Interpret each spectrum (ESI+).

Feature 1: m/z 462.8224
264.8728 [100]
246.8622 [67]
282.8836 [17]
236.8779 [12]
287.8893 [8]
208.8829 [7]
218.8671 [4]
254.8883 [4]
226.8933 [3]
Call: Reads as inorganic or metal-containing ion. Elutes at 18.5 min.

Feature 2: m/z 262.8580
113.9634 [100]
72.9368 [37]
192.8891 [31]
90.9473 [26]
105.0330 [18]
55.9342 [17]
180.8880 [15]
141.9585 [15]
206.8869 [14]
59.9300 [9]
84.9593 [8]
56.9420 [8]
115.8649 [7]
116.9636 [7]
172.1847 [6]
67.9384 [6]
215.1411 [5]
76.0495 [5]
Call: Reads as inorganic or metal-containing ion. Elutes at 18.7 min.

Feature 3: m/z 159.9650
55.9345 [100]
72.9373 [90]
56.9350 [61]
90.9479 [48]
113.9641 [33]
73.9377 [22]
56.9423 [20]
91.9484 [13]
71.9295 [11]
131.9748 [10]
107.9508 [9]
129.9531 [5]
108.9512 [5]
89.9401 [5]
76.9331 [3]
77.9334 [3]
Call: Reads as inorganic or metal-containing ion. Elutes at 18.7 min.

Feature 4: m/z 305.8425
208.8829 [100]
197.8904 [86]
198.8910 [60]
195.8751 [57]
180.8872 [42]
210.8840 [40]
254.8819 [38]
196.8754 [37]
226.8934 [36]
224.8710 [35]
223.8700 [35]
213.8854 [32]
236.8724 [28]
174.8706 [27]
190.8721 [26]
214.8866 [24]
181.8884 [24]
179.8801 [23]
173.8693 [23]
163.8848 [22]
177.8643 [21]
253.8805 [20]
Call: Reads as inorganic or metal-containing ion. Elutes at 18.7 min.

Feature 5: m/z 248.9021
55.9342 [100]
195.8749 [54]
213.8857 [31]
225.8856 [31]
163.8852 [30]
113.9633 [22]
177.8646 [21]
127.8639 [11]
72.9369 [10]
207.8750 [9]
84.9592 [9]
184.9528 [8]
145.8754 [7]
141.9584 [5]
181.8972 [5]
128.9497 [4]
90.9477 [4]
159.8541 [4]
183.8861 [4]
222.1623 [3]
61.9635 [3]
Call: Reads as inorganic or metal-containing ion. Elutes at 18.7 min.

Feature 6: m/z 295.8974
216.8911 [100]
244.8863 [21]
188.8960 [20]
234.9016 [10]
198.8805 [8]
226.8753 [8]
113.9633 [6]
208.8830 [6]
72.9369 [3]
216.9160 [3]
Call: Reads as inorganic or metal-containing ion. Elutes at 18.7 min.

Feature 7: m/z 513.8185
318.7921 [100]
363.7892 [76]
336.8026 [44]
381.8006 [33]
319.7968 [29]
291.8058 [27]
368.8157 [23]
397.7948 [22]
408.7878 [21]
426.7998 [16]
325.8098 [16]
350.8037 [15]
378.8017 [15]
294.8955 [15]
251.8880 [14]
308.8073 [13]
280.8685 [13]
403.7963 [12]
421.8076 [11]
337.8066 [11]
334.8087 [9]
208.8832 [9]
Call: Reads as inorganic or metal-containing ion. Elutes at 18.8 min.

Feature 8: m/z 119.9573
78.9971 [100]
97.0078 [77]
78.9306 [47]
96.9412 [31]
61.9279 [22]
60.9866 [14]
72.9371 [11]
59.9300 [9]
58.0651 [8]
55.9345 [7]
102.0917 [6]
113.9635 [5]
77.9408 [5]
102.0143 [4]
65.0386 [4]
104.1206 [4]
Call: Formula: undetermined. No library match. Elutes at 18.8 min.

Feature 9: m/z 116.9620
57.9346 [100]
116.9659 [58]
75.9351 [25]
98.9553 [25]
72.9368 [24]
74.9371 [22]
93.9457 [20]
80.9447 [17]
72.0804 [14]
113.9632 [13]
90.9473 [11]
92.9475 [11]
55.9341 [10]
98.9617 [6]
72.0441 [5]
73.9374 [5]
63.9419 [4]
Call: Reads as inorganic or metal-containing ion. Elutes at 18.9 min.

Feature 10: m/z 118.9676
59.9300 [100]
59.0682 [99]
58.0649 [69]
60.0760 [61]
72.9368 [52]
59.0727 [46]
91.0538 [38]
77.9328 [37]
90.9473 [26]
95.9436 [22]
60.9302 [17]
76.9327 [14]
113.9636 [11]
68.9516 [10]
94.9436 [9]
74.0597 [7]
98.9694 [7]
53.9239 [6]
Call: Formula: undetermined. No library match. Elutes at 19.0 min.

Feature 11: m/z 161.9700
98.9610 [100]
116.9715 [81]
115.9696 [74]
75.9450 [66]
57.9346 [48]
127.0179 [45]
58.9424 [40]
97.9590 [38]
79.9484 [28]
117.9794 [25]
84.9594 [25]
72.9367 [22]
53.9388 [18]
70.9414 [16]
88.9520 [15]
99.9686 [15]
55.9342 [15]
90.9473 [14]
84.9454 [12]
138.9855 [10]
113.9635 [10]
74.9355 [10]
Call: Reads as inorganic or metal-containing ion. Elutes at 19.0 min.

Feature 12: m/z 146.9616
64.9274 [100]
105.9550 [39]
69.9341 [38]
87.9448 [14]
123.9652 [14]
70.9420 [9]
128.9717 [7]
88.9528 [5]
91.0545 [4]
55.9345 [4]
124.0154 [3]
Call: Reads as inorganic or metal-containing ion. Elutes at 19.3 min.

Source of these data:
This injection: method: Orbitrap ID-X, LC-MS/MS; run type: blank
Dataset: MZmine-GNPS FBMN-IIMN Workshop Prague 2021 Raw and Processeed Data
